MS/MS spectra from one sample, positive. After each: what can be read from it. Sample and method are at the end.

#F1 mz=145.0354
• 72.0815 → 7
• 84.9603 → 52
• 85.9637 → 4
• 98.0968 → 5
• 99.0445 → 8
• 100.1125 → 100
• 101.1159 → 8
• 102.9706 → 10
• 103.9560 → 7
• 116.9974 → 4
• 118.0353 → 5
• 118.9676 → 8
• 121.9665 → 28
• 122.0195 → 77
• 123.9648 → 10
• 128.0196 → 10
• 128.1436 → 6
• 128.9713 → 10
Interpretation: Formula: undetermined. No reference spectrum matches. It comes off at 49 s.

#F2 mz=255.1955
• 57.0707 → 23 [C4H9+ (C11H18O3 lost)]
• 69.0706 → 43 [C5H9+ (C10H18O3 lost)]
• 81.0704 → 29 [C6H9+ (C9H18O3 lost)]
• 83.0861 → 39 [C6H11+ (C9H16O3 lost)]
• 95.0860 → 65 [C7H11+ (C8H16O3 lost)]
• 107.0859 → 45 [C8H11+ (C7H16O3 lost)]
• 109.1015 → 81 [C8H13+ (C7H14O3 lost)]
• 111.0808 → 21 [C7H11O+ (C8H16O2 lost)]
• 113.0601 → 21 [C6H9O2+ (C9H18O lost)]
• 121.1016 → 49 [C9H13+ (C6H14O3 lost)]
• 135.1169 → 47 [C10H15+ (C5H12O3 lost)]
• 137.0960 → 31 [C9H13O+ (C6H14O2 lost)]
• 161.1325 → 34 [C12H17+ (C3H10O3 lost)]
• 179.1431 → 29 [C12H19O+ (C3H8O2 lost)]
• 191.1794 → 84 [C14H23+ (CH2O2 + H2O lost)]
• 219.1744 → 45 [C15H23O+ (2 H2O lost)]
• 237.1848 → 100 [C15H25O2+ (H2O lost)]
• 238.1884 → 24
Interpretation: Ion C15H27O3+, likely [M+H]+ of C15H26O3; structure open. It comes off at 273 s.

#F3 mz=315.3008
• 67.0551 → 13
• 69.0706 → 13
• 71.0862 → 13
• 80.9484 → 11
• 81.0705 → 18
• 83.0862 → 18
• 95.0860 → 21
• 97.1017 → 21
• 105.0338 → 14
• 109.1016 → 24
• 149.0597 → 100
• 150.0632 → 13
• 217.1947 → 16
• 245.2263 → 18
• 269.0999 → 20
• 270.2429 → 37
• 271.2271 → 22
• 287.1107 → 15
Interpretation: Best ion formula, uncertain: C18H39N2O2+. Another ion of the same compound would help confirm this. It comes off at 299 s.

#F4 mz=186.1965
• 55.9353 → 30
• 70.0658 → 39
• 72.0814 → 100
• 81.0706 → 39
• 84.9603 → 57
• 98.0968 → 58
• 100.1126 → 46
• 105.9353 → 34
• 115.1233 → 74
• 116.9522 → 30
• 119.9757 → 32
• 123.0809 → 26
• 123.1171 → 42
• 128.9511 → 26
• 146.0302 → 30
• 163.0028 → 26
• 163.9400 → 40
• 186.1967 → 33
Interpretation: Ion C10H24N3+, likely [M+H]+ of C10H23N3; structure open. It comes off at 235 s.

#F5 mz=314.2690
• 57.0707 → 27 [C4H9+]
• 67.0550 → 21 [C5H7+]
• 71.0862 → 22 [C5H11+]
• 81.0705 → 37 [C6H9+]
• 83.0861 → 21 [C6H11+]
• 95.0860 → 48 [C7H11+]
• 109.1015 → 60 [C8H13+]
• 121.1014 → 32 [C9H13+ (C9H23NO3 lost)]
• 135.1170 → 17 [C10H15+ (C8H21NO3 lost)]
• 141.1274 → 28 [C9H17O+ (C9H19NO2 lost)]
• 158.1176 → 44 [C8H16NO2+ (C10H20O lost)]
• 159.1016 → 18 [C8H15O3+ (C10H21N lost)]
• 261.2212 → 17 [C18H29O+ (2 H2O + NH3 lost)]
• 268.0967 → 100
• 269.1000 → 18
• 279.2319 → 29 [C18H31O2+ (H2O + NH3 lost)]
• 286.1073 → 52
• 296.2583 → 26 [C18H34NO2+ (H2O lost)]
Interpretation: Composition C18H36NO3+; not identified further. Likely class: Fatty Acyls. It comes off at 286 s.

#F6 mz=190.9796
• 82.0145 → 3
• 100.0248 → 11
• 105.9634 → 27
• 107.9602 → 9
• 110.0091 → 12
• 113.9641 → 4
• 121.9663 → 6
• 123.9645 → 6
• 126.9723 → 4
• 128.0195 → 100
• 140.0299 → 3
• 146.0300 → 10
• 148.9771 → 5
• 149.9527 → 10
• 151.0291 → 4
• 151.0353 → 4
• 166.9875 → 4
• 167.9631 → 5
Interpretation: Likely inorganic or metal-containing ion. A better scan would help confirm this. It comes off at 509 s.

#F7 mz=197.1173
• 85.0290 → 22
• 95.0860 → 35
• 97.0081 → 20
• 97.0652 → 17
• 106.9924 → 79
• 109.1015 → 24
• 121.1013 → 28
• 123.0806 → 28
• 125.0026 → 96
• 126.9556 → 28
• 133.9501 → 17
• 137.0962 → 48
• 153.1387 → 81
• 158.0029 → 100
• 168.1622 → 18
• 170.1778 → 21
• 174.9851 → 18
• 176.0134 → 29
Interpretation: Best ion formula, uncertain: C11H17O3+. A better scan would help confirm this. Much of the strong signal is not assigned to this ion. It comes off at 179 s.

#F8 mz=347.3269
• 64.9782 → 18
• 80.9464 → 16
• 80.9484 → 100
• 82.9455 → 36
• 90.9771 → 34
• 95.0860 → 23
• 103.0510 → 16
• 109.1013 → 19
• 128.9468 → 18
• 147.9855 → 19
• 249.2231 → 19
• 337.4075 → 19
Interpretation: Low-mass fragments fit 109.1013 C8H13+, 103.0510 C3H7N2O2+, 95.0860 C7H11+. Formula: undetermined. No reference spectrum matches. It comes off at 258 s.

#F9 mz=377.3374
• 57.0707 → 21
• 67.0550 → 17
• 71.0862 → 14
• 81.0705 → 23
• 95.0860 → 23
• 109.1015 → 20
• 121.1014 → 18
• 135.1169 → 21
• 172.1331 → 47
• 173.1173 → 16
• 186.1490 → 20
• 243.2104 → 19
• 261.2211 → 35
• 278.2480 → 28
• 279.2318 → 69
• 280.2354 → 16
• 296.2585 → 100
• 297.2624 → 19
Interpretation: Low-mass fragments fit 173.1173 C9H17O3+, 135.1169 C10H15+, 121.1014 C9H13+, 109.1015 C8H13+, 95.0860 C7H11+, 81.0705 C6H9+. Formula: undetermined. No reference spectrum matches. It comes off at 244 s.

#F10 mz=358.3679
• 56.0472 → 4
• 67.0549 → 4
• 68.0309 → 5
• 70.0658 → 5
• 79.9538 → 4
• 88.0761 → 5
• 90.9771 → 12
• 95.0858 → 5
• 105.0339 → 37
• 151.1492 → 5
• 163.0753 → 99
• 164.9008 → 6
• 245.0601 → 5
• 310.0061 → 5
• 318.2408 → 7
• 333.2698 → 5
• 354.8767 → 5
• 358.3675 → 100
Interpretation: Composition C22H48NO2+; not identified further. It comes off at 341 s.

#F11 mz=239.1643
• 89.0602 → 11
• 92.0768 → 5
• 95.0863 → 5 [C7H11+ (C7H12O3 lost)]
• 100.1126 → 24
• 101.0601 → 7 [C5H9O2+ (C9H14O lost)]
• 105.0338 → 7 [C7H5O+ (C7H18O2 lost)]
• 119.0857 → 6 [C9H11+ (C5H12O3 lost)]
• 121.1014 → 21 [C9H13+ (C5H10O3 lost)]
• 122.0696 → 5
• 123.0807 → 100 [C8H11O+ (C6H12O2 lost)]
• 124.0840 → 12
• 139.1119 → 11 [C9H15O+ (C5H8O2 lost)]
• 163.0753 → 6
• 163.1120 → 7 [C11H15O+ (C3H8O2 lost)]
• 167.1541 → 6
• 181.1226 → 12 [C11H17O2+ (C3H6O lost)]
• 195.1228 → 5
• 216.9514 → 7
Interpretation: Ion C14H23O3+, likely [M+H]+ of C14H22O3; structure open. It comes off at 226 s.

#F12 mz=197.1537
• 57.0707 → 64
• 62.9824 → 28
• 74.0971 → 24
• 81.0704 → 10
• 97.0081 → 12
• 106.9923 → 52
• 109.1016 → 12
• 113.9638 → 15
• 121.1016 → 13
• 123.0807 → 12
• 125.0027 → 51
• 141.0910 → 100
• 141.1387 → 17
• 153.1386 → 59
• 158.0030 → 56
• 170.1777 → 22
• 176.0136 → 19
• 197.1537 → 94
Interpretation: Ion C12H21O2+, likely [M+H]+ of C12H20O2; structure open. Much of the strong signal is not assigned to this ion. It comes off at 300 s.

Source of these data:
Instrument: Q Exactive
Study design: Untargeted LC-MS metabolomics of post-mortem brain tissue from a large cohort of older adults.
Run type: standard
Material: standard mix
Project: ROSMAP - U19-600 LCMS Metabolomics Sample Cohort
